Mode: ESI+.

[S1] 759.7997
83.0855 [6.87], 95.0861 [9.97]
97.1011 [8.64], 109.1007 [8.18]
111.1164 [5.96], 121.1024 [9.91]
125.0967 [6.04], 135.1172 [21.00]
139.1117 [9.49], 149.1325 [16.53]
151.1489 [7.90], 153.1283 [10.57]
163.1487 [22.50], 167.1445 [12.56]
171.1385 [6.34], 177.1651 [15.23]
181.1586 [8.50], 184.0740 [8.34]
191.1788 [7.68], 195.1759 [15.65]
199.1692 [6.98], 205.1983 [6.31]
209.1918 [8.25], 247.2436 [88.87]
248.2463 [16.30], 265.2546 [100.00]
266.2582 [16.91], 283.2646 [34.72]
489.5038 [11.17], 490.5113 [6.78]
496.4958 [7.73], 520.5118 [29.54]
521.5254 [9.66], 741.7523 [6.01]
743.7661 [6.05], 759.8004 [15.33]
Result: Ion formula probably C52H103O2+. (p = 0.66). Retention 982 s.
Annotated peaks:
- 83.0855: C6H11+
- 95.0861: C7H11+
- 97.1011: C7H13+
- 109.1007: C8H13+
- 111.1164: C8H15+
- 121.1024: C9H13+
- 125.0967: C8H13O+
- 135.1172: C10H15+
- 139.1117: C9H15O+
- 149.1325: C11H17+
- 151.1489: C11H19+
- 153.1283: C10H17O+
- 163.1487: C12H19+
- 167.1445: C11H19O+
- 171.1385: C10H19O2+
- 177.1651: C13H21+
- 181.1586: C12H21O+
- 191.1788: C14H23+
- 195.1759: C13H23O+
- 199.1692: C12H23O2+
- 209.1918: C14H25O+
- 247.2436: C18H31+
- 265.2546: C18H33O+
- 283.2646: C18H35O2+
- 489.5038: C34H65O+
- 743.7661: C51H99O2+ (loss of CH4)
- 759.8004: C52H103O2+ precursor

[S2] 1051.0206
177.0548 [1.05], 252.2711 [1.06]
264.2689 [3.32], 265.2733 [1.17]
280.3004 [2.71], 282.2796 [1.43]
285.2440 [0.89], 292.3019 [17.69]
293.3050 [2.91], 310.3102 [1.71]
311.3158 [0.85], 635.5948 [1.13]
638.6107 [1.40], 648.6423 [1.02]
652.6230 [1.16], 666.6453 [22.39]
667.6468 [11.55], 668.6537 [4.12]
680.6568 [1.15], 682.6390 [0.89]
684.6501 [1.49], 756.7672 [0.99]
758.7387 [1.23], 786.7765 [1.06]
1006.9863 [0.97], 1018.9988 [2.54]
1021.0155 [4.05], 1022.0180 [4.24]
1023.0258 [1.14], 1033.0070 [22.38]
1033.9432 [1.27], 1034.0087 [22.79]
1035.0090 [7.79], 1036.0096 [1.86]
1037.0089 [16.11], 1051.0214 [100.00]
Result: Ion formula probably C70H132NO4+. Likely class: Fatty Acyls. (p = 0.77). Retention 981 s.
Annotated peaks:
- 177.0548: C10H9O3+
- 252.2711: C17H34N+
- 264.2689: C18H34N+
- 280.3004: C19H38N+
- 282.2796: C18H36NO+
- 292.3019: C20H38N+
- 310.3102: C20H40NO+
- 638.6107: C40H80NO4+
- 652.6230: C41H82NO4+
- 666.6453: C42H84NO4+
- 668.6537: C42H86NO4+
- 680.6568: C43H86NO4+
- 758.7387: C50H96NO3+
- 786.7765: C52H100NO3+
- 1006.9863: C68H128NO3+ (loss of C2H4O)
- 1018.9988: C69H128NO3+ (loss of CH4O)
- 1022.0180: C69H131NO3+•
- 1023.0258: C69H132NO3+ (loss of CO)
- 1033.0070: C70H130NO3+ (loss of H2O)
- 1037.0089: C69H130NO4+ (loss of CH2)
- 1051.0214: C70H132NO4+ precursor

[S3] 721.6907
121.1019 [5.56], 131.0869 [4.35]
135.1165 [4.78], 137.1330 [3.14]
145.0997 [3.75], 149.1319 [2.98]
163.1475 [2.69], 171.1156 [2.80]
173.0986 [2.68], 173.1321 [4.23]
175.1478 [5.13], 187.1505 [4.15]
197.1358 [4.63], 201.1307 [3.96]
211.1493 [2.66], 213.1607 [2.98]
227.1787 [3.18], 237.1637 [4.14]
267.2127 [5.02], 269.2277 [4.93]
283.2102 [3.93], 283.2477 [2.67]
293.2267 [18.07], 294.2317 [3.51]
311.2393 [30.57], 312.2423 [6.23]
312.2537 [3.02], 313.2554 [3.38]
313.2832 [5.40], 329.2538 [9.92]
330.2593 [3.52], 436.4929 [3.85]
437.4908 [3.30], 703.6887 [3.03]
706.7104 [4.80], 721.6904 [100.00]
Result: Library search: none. Formula: undetermined. Fragments with one fitting formula: 137.1330 C10H17+, 131.0869 C10H11+, 121.1019 C9H13+. Retention 983 s.

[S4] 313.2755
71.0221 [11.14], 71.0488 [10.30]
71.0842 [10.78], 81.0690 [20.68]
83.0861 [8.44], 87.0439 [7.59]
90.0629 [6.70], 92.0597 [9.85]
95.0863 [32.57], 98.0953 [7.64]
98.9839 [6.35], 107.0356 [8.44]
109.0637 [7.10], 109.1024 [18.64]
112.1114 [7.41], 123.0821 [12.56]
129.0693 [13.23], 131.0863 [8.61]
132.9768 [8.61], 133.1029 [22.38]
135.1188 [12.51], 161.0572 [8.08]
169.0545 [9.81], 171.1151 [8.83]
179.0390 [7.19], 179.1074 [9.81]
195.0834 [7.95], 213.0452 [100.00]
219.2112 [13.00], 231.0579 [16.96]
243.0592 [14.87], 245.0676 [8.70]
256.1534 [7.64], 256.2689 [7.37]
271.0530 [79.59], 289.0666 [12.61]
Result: Ion formula probably C19H37O3+. Some main peaks are unassigned, so the spectrum may be mixed. Retention 983 s.

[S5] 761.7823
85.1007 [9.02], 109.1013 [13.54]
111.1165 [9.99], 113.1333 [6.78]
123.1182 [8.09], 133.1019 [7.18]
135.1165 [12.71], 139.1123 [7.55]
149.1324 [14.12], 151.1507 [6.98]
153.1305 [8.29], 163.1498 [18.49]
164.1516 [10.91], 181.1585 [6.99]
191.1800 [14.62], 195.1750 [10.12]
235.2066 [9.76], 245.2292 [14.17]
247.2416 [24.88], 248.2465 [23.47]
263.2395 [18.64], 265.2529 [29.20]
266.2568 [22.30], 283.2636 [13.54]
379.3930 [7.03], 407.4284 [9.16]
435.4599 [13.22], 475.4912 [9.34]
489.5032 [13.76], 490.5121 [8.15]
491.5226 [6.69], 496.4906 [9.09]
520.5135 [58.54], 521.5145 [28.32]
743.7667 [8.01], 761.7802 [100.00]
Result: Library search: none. Formula: undetermined. Neutral losses: H2O to 743.7667. Fragments with one fitting formula: 163.1498 C12H19+, 149.1324 C11H17+, 133.1019 C10H13+, 123.1182 C9H15+, 113.1333 C8H17+, 111.1165 C8H15+, 109.1013 C8H13+, 85.1007 C6H13+. Retention 982 s.

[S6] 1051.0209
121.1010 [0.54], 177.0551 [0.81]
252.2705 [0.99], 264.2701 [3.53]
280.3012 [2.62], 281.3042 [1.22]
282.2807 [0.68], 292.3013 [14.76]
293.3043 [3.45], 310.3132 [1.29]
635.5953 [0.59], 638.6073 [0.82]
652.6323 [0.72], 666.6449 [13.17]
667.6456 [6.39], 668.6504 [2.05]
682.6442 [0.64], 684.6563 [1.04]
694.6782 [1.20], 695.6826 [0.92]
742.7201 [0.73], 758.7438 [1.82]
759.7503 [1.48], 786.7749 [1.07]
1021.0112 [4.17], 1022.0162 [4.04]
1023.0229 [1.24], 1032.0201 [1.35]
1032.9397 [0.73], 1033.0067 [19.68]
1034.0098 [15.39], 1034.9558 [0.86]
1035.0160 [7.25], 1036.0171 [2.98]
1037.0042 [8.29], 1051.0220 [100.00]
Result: Tentatively CCCCCCCCC=CCCCCCCCC(=O)OCCCCCCCCCCCCCCC=CCCCCCCCCCCCCCCCC(=O)NC(CO)C(O)C=CCCCCCCCCCCCCCCC or a related isomer (C70H133NO5, [M+H-H2O]+). Likely class: Fatty Acyls. (p = 0.50). Retention 983 s.
Candidates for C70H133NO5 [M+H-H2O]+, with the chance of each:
- CCCCCCCCC=CCCCCCCCC(=O)OCCCCCCCCCCCCCCC=CCCCCCCCCCCCCCCCC(=O)NC(CO)C(O)C=CCCCCCCCCCCCCCCC (0.13)
- something else (0.87)
Annotated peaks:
- 177.0551: C10H9O3+
- 252.2705: C17H34N+
- 264.2701: C18H34N+
- 280.3012: C19H38N+
- 292.3013: C20H38N+
- 310.3132: C20H40NO+
- 638.6073: C40H80NO4+
- 666.6449: C42H84NO4+
- 758.7438: C50H96NO3+
- 786.7749: C52H100NO3+
- 1021.0112: C69H130NO3+ (loss of CH2O)
- 1022.0162: C69H131NO3+•
- 1023.0229: C69H132NO3+ (loss of CO)
- 1033.0067: C70H130NO3+ (loss of H2O)
- 1034.0098: C70H131NO3+•
- 1037.0042: C69H130NO4+ (loss of CH2)
- 1051.0220: C70H132NO4+ precursor

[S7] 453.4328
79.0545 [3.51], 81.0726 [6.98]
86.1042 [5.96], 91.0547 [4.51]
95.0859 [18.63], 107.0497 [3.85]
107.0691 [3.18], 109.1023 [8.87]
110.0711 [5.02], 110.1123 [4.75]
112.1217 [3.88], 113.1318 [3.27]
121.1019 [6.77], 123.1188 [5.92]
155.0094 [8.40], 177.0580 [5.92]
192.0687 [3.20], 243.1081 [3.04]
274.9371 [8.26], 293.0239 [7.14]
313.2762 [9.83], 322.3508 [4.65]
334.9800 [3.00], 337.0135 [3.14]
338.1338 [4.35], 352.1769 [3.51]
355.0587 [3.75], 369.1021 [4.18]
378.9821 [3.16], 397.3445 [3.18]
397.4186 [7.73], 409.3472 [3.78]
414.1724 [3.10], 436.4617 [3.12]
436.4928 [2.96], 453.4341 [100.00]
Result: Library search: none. Candidate ion formulas, none certain: C29H57O3+, score 0.30. Fragments with one fitting formula: 121.1019 C9H13+, 113.1318 C8H17+, 110.0711 C5H8N3+, 109.1023 C8H13+, 95.0859 C7H11+, 91.0547 C7H7+, 79.0545 C6H7+. Retention 980 s.

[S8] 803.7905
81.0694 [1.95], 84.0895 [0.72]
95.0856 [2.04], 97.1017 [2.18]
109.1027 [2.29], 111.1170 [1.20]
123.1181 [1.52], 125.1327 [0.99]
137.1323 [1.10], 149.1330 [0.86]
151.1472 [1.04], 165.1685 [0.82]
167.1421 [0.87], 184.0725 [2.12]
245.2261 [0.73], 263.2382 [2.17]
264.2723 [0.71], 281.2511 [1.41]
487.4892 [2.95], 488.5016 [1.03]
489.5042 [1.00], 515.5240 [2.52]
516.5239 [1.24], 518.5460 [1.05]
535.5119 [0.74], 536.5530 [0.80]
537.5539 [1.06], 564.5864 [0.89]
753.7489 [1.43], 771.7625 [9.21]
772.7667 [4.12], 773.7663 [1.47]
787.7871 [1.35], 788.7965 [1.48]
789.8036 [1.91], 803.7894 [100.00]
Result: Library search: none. Formula: undetermined. Neutral losses: CH4O to 771.7625. Fragments with one fitting formula: 149.1330 C11H17+, 137.1323 C10H17+, 125.1327 C9H17+, 123.1181 C9H15+, 111.1170 C8H15+, 97.1017 C7H13+, 95.0856 C7H11+. Retention 982 s.

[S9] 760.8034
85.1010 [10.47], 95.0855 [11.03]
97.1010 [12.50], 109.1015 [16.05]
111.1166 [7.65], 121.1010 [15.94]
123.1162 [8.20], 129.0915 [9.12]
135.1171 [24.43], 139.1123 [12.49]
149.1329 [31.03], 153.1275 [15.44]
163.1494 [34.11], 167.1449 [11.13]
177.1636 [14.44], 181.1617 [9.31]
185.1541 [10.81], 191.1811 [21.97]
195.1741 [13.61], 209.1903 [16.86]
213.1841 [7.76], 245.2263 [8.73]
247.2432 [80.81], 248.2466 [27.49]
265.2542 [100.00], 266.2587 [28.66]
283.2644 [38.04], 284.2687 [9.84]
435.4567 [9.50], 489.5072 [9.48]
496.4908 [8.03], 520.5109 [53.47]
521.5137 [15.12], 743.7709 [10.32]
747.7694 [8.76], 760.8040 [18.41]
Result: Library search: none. Formula: undetermined. Fragments with one fitting formula: 163.1494 C12H19+, 149.1329 C11H17+, 135.1171 C10H15+, 121.1010 C9H13+, 111.1166 C8H15+, 109.1015 C8H13+, 97.1010 C7H13+, 95.0855 C7H11+, 85.1010 C6H13+. Retention 984 s.

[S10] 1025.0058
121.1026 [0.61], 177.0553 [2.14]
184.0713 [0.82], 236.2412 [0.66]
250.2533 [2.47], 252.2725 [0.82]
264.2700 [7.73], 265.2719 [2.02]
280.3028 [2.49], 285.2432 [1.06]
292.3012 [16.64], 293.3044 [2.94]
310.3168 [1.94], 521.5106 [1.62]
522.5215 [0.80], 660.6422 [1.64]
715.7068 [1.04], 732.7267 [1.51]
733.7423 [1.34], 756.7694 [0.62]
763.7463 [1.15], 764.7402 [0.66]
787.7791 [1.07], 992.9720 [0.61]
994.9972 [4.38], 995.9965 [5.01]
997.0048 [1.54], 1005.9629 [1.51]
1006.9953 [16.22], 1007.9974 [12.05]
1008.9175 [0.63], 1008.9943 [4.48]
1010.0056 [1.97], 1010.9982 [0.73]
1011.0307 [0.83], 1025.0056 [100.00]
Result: Ion formula probably C68H130NO4+. (p = 0.76). Retention 981 s.
Candidates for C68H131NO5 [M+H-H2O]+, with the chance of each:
- CCCCCCCCC=CCCCCCCCCCC(=O)OCCCCCCCCCCCCCCCCCCCCCCCCCCCC(=O)NC(CO)C(O)C=CCCCCCCCCCCCCCCC (0.09)
- CCCCCCCC=CCCCCCCCC(=O)OCCCCCCCCCCCCCCCCCCCCCCCCCCCCCCC(=O)NC(CO)C(O)C=CCCCCCCCCCCCCCCC (0.06)
- CCCCCCCCC=CCCCCCCCC(=O)OCCCCCCCCCCCCCCCCCCCCCCCCCCCCCC(=O)NC(CO)C(O)C=CCCCCCCCCCCCCCCC (0.05)
- something else (0.80)
Annotated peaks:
- 177.0553: C10H9O3+
- 250.2533: C17H32N+
- 264.2700: C18H34N+
- 285.2432: C17H33O3+
- 292.3012: C20H38N+
- 732.7267: C48H94NO3+
- 733.7423: C49H97O3+
- 994.9972: C67H128NO3+ (loss of CH2O)
- 995.9965: C67H129NO3+•
- 997.0048: C67H130NO3+ (loss of CO)
- 1006.9953: C68H128NO3+ (loss of H2O)
- 1007.9974: C68H129NO3+•
- 1025.0056: C68H130NO4+ precursor

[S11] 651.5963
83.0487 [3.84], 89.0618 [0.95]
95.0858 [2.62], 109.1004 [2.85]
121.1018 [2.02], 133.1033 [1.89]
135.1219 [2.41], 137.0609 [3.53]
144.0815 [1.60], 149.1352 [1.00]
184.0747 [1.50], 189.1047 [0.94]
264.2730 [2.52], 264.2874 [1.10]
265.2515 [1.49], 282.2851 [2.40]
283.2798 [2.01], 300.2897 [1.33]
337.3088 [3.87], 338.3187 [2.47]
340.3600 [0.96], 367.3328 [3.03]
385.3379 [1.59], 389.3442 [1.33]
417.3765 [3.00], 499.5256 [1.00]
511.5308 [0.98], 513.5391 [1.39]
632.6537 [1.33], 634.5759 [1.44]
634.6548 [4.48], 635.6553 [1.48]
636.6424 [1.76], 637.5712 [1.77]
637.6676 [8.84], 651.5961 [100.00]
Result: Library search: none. Formula: undetermined. Fragments with one fitting formula: 144.0815 C10H10N+, 121.1018 C9H13+, 95.0858 C7H11+. Retention 980 s.

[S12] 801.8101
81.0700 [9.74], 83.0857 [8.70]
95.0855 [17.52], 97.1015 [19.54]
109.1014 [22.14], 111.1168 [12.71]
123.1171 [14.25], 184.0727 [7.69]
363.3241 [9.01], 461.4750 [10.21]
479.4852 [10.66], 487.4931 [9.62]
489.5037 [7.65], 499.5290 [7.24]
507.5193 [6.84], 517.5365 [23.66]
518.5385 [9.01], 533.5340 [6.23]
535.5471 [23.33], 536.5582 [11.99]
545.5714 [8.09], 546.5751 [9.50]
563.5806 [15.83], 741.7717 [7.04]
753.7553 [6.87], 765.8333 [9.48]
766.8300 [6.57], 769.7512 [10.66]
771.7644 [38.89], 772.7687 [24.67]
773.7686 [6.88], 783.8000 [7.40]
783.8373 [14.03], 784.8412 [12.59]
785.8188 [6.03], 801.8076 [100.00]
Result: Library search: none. Formula: undetermined. Neutral losses: H2O to 783.8000, HCl to 765.8333. Fragments with one fitting formula: 123.1171 C9H15+, 111.1168 C8H15+, 109.1014 C8H13+, 97.1015 C7H13+, 95.0855 C7H11+, 83.0857 C6H11+, 81.0700 C6H9+. Retention 983 s.

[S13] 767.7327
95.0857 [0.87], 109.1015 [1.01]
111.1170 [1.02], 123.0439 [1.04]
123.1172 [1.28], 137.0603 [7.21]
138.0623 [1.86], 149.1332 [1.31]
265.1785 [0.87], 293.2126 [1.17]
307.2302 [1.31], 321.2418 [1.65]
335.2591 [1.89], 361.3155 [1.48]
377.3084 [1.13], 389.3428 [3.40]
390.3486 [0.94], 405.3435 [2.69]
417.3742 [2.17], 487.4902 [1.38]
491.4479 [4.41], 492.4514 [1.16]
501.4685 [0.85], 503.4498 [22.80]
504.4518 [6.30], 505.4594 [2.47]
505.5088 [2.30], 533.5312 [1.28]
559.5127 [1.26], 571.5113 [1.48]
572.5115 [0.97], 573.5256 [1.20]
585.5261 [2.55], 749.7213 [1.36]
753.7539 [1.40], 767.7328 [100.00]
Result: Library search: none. Formula: undetermined. Fragments with one fitting formula: 149.1332 C11H17+, 123.1172 C9H15+. Retention 982 s.

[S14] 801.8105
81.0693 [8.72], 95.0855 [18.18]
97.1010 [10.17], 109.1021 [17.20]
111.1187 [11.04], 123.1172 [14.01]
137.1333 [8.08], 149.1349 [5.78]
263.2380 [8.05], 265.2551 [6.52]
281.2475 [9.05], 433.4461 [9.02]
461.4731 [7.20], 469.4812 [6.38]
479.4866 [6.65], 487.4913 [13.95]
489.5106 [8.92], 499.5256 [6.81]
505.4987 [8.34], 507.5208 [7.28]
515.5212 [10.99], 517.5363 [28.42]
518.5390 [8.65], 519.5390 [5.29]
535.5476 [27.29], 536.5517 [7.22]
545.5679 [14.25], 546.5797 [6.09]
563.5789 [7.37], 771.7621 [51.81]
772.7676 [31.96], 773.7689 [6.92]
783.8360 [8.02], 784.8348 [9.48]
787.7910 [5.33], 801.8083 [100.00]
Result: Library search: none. Formula: undetermined. Fragments with one fitting formula: 137.1333 C10H17+, 123.1172 C9H15+, 109.1021 C8H13+, 97.1010 C7H13+, 95.0855 C7H11+. Retention 981 s.

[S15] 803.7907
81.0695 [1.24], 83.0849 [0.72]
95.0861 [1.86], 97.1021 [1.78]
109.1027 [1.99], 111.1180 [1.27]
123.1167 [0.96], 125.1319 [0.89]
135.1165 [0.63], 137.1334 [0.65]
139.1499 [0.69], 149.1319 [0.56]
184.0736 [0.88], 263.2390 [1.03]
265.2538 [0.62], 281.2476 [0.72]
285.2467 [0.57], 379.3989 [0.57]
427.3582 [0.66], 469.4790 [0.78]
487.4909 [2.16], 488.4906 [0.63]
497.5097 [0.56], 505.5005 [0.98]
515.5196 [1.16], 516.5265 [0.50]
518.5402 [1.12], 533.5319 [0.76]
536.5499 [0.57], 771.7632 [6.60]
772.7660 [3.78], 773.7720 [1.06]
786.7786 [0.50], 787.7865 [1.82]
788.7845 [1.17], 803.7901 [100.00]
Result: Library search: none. Formula: undetermined. Neutral losses: CH4O to 771.7632. Fragments with one fitting formula: 137.1334 C10H17+, 125.1319 C9H17+, 123.1167 C9H15+, 111.1180 C8H15+, 97.1021 C7H13+, 95.0861 C7H11+, 83.0849 C6H11+, 81.0695 C6H9+. Retention 981 s.

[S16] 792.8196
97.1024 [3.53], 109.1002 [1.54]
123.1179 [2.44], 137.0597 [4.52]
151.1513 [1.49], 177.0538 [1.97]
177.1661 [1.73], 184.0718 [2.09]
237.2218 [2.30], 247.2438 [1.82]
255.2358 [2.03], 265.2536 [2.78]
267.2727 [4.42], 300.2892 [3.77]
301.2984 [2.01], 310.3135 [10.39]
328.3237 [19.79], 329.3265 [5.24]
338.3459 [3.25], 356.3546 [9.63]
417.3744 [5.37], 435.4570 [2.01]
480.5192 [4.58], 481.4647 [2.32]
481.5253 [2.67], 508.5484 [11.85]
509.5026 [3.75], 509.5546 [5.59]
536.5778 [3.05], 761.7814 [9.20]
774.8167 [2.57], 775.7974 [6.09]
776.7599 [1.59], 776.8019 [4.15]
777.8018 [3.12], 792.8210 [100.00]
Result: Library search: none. Formula: undetermined. Fragments with one fitting formula: 123.1179 C9H15+, 97.1024 C7H13+. Retention 984 s.
